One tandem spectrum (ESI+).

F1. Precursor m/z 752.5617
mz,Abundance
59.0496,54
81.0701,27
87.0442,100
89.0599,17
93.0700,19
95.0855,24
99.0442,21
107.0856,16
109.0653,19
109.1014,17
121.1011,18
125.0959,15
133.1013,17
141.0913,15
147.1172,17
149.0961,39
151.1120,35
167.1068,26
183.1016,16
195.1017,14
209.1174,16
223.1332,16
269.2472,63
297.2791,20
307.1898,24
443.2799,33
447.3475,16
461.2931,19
Best ion formula, uncertain: C43H79NO7P+. A better scan would help confirm this. (p = 0.78). Retention time: 6.6 min.
Assigned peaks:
m/z 59.0496 C3H7O+
m/z 81.0701 C6H9+
m/z 87.0442 C4H7O2+
m/z 93.0700 C7H9+
m/z 95.0855 C7H11+
m/z 99.0442 C5H7O2+
m/z 107.0856 C8H11+
m/z 109.0653 C7H9O+
m/z 109.1014 C8H13+
m/z 141.0913 C8H13O2+
m/z 147.1172 C11H15+
m/z 149.0961 C10H13O+
m/z 151.1120 C10H15O+
m/z 167.1068 C10H15O2+
m/z 183.1016 C10H15O3+
m/z 195.1017 C11H15O3+
m/z 209.1174 C12H17O3+
m/z 223.1332 C13H19O3+
m/z 269.2472 C17H33O2+
m/z 297.2791 C19H37O2+
m/z 307.1898 C18H27O4+
m/z 443.2799 C23H42NO5P+•
m/z 447.3475 C28H47O4+

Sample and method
Sample origin: Homo sapiens
Mass spectrometer: Q Exactive
This injection: material: vagina; clinical group: healthy; method: C18 positive ESI, Q Exactive; extract: ethanol-water (9:1)
Data set: Amerindians UrbanizationGradient
Tags: feces, urine, skin, urban
Repository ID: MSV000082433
